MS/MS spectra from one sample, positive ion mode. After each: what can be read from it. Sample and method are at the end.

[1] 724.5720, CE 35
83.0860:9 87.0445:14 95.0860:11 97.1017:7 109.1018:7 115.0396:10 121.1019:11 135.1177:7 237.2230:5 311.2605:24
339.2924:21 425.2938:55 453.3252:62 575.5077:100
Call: Tentative composition C42H78NO8+. RT = 8.1 min

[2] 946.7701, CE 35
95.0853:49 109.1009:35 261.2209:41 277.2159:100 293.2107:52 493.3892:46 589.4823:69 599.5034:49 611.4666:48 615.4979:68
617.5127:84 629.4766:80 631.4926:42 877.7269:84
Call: Tentative composition C57H104NO9+. RT = 8.2 min.
Annotated peaks: 631.4926 C39H67O6+ | 629.4766 C39H65O6+ | 617.5127 C39H69O5+ | 615.4979 C39H67O5+ | 599.5034 C39H67O4+ | 589.4823 C37H65O5+ | 493.3892 C30H53O5+ | 293.2107 C18H29O3+ | 277.2159 C18H29O2+ | 261.2209 C18H29O+ | 109.1009 C8H13+ | 95.0853 C7H11+

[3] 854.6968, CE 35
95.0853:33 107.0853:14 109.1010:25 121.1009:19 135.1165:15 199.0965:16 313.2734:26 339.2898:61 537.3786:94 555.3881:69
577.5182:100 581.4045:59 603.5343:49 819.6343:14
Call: Small ions: 135.1165 C10H15+, 121.1009 C9H13+, 109.1010 C8H13+, 107.0853 C8H11+, 95.0853 C7H11+. RT = 8.1 min

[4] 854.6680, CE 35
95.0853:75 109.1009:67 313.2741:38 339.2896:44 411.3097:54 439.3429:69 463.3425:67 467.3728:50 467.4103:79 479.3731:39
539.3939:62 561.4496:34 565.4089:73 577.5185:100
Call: Small ions: 109.1009 C8H13+, 95.0853 C7H11+. RT = 8.2 min

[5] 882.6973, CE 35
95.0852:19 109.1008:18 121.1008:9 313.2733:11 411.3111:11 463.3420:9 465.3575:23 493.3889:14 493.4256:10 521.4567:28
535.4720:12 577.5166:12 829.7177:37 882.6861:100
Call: Small ions: 121.1008 C9H13+, 109.1008 C8H13+, 95.0852 C7H11+. RT = 8.2 min

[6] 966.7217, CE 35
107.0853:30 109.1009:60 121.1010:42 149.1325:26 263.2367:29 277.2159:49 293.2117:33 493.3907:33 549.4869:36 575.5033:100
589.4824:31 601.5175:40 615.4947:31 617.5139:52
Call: Small ions: 149.1325 C11H17+, 121.1010 C9H13+, 109.1009 C8H13+, 107.0853 C8H11+. The spectrum may be mixed. RT = 8.1 min

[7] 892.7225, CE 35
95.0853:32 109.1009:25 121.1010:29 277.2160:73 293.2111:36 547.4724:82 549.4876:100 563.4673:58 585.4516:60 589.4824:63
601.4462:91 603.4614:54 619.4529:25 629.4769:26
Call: Small ions: 121.1010 C9H13+, 109.1009 C8H13+, 95.0853 C7H11+. RT = 8.1 min

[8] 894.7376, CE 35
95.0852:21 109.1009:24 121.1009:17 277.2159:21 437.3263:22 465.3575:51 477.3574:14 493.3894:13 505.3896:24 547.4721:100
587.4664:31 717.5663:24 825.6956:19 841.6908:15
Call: Small ions: 121.1009 C9H13+, 109.1009 C8H13+, 95.0852 C7H11+. RT = 8.0 min

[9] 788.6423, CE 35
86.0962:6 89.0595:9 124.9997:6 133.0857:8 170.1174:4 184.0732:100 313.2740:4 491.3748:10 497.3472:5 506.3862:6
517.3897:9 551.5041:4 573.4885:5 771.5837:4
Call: Small ions: 133.0857 C6H13O3+, 89.0595 C4H9O2+, 86.0962 C5H12N+. The spectrum may be mixed. RT = 8.1 min

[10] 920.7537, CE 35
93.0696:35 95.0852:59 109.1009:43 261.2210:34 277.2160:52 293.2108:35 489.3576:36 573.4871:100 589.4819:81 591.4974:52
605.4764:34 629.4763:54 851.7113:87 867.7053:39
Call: Tentative composition C55H102NO9+. RT = 8.2 min.
Annotated peaks: 867.7053 C55H95O7+ (loss of 2 H2O + NH3) | 605.4764 C37H65O6+ | 591.4974 C37H67O5+ | 589.4819 C37H65O5+ | 573.4871 C37H65O4+ | 489.3576 C30H49O5+ | 293.2108 C18H29O3+ | 277.2160 C18H29O2+ | 261.2210 C18H29O+ | 109.1009 C8H13+ | 95.0852 C7H11+ | 93.0696 C7H9+

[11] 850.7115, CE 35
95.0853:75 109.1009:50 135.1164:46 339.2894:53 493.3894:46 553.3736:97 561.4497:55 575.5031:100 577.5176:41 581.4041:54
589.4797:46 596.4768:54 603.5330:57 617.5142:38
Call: Small ions: 135.1164 C10H15+, 109.1009 C8H13+, 95.0853 C7H11+. RT = 8.2 min

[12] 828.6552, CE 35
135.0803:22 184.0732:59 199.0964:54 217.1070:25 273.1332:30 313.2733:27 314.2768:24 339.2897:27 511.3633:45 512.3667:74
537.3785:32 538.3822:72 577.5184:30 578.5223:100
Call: Small ions: 135.0803 C9H11O+. RT = 8.1 min

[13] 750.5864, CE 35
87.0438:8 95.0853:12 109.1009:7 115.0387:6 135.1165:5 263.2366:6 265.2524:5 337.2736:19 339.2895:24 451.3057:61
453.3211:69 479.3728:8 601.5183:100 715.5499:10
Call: Tentative composition C44H80NO8+. RT = 8.2 min.
Annotated peaks: 715.5499 C44H75O7+ (loss of H2O + NH3) | 601.5183 C39H69O4+ | 479.3728 C29H51O5+ | 453.3211 C26H45O6+ | 451.3057 C26H43O6+ | 339.2895 C21H39O3+ | 337.2736 C21H37O3+ | 265.2524 C18H33O+ | 263.2366 C18H31O+ | 135.1165 C10H15+ | 115.0387 C5H7O3+ | 109.1009 C8H13+ | 95.0853 C7H11+ | 87.0438 C4H7O2+

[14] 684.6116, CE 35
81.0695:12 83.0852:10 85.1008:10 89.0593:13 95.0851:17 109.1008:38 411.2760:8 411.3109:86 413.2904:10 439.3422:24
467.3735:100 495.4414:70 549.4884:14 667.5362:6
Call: Tentative composition C41H82NO6+. Some main peaks are unassigned, so the spectrum may be mixed. The spectrum may be mixed. RT = 8.0 min

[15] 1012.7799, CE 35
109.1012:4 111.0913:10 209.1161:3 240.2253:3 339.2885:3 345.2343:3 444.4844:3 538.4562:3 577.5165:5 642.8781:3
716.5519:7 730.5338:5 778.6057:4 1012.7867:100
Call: Small ions: 111.0913 C6H11N2+, 109.1012 C8H13+. RT = 8.1 min

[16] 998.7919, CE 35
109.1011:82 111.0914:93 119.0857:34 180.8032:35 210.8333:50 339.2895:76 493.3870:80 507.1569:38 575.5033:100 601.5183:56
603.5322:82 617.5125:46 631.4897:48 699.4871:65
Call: Small ions: 119.0857 C9H11+, 111.0914 C6H11N2+, 109.1011 C8H13+. RT = 8.2 min

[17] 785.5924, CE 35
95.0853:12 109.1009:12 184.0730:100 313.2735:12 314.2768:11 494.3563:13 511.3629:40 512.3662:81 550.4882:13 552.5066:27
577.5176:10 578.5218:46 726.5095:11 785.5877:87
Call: Small ions: 109.1009 C8H13+, 95.0853 C7H11+. The spectrum may be mixed. RT = 8.2 min

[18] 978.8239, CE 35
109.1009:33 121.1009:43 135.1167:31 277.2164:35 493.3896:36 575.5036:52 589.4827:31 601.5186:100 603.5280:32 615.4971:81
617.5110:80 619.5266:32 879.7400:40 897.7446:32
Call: Small ions: 135.1167 C10H15+, 121.1009 C9H13+, 109.1009 C8H13+. RT = 8.1 min

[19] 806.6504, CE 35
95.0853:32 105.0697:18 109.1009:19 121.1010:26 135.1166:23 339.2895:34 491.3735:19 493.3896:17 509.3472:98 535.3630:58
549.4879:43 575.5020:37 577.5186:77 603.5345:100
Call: Tentative composition C48H88NO8+. RT = 8.1 min.
Annotated peaks: 603.5345 C39H71O4+ | 577.5186 C37H69O4+ | 575.5020 C37H67O4+ | 549.4879 C35H65O4+ | 535.3630 C31H51O7+ | 509.3472 C29H49O7+ | 493.3896 C30H53O5+ | 491.3735 C30H51O5+ | 339.2895 C21H39O3+ | 135.1166 C10H15+ | 121.1010 C9H13+ | 109.1009 C8H13+ | 105.0697 C8H9+ | 95.0853 C7H11+

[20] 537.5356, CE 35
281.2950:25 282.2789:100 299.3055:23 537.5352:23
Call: [M+H]+ of C34H68N2O2; probably N-[2-(hexadecanoylamino)ethyl]hexadecanamide, CCCCCCCCCCCCCCCC(=O)NCCNC(=O)CCCCCCCCCCCCCCC or a near isomer. Confidence 0.73. RT = 8.1 min.
Ranked candidates for C34H68N2O2 [M+H]+: 0.73 N-[2-(hexadecanoylamino)ethyl]hexadecanamide, CCCCCCCCCCCCCCCC(=O)NCCNC(=O)CCCCCCCCCCCCCCC | 0.04 2-hexyl-N-[2-(2-hexyldecanoylamino)ethyl]decanamide, CCCCCCCCC(CCCCCC)C(=O)NCCNC(=O)C(CCCCCC)CCCCCCCC | 0.23 other
Annotated peaks: 537.5352 precursor | 299.3055 C18H39N2O+ | 282.2789 C18H36NO+ | 281.2950 C18H37N2+

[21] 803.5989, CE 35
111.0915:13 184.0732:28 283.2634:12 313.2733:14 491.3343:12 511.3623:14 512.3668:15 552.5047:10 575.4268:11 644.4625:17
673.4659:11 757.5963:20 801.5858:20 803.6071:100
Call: Small ions: 111.0915 C6H11N2+. RT = 8.2 min

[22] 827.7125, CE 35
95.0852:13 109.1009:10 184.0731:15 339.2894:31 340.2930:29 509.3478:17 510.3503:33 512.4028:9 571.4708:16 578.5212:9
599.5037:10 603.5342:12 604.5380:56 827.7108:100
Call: Small ions: 109.1009 C8H13+, 95.0852 C7H11+. The spectrum may be mixed. RT = 8.2 min

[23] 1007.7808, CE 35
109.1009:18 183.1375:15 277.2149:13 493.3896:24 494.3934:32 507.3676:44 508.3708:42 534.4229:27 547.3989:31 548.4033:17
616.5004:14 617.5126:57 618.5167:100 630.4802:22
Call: Small ions: 109.1009 C8H13+. RT = 8.2 min

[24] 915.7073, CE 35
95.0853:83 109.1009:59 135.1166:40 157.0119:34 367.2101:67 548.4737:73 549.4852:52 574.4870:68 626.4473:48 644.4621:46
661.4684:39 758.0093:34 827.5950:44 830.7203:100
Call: Small ions: 135.1166 C10H15+, 109.1009 C8H13+, 95.0853 C7H11+. RT = 8.1 min

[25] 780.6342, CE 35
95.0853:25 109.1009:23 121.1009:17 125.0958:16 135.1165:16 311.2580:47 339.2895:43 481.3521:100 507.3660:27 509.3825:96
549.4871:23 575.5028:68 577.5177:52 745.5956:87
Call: Tentative composition C46H86NO8+. RT = 8.1 min.
Annotated peaks: 745.5956 C46H81O7+ (loss of H2O + NH3) | 577.5177 C37H69O4+ | 575.5028 C37H67O4+ | 549.4871 C35H65O4+ | 509.3825 C30H53O6+ | 507.3660 C30H51O6+ | 481.3521 C28H49O6+ | 339.2895 C21H39O3+ | 311.2580 C19H35O3+ | 135.1165 C10H15+ | 125.0958 C8H13O+ | 121.1009 C9H13+ | 109.1009 C8H13+ | 95.0853 C7H11+

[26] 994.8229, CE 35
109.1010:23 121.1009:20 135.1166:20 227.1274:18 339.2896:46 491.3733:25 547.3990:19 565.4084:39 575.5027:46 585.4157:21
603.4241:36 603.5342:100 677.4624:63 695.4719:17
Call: Small ions: 135.1166 C10H15+, 121.1009 C9H13+, 109.1010 C8H13+. The spectrum may be mixed. RT = 8.2 min

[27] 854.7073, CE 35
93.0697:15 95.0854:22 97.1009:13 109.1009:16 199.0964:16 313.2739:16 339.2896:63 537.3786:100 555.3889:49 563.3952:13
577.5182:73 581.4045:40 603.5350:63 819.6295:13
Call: Tentative composition C50H96NO9+. Confidence 0.58. RT = 8.1 min.
Annotated peaks: 603.5350 C39H71O4+ | 577.5182 C37H69O4+ | 555.3889 C31H55O8+ | 339.2896 C21H39O3+ | 313.2739 C19H37O3+ | 199.0964 C10H15O4+ | 109.1009 C8H13+ | 97.1009 C7H13+ | 95.0854 C7H11+ | 93.0697 C7H9+

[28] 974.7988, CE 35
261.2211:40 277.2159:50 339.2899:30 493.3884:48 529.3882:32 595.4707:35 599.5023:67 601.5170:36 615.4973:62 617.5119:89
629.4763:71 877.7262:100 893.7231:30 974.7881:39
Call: No annotation. RT = 8.2 min

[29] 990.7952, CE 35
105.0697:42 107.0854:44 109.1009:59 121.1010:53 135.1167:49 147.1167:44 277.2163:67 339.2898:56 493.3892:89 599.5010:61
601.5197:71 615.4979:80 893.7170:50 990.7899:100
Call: Small ions: 147.1167 C11H15+, 135.1167 C10H15+, 121.1010 C9H13+, 109.1009 C8H13+, 107.0854 C8H11+, 105.0697 C8H9+. RT = 8.1 min

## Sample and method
Organism: Homo sapiens
MS platform: Obitrap ID-X Tribrid
This injection: time: 2-10 days (fresh, pre-placement); clinical group: deceased body donor; method: reversed-phase C18, positive ESI, lipidomics; decomposition stage: Fresh; material: tibial bone
Title: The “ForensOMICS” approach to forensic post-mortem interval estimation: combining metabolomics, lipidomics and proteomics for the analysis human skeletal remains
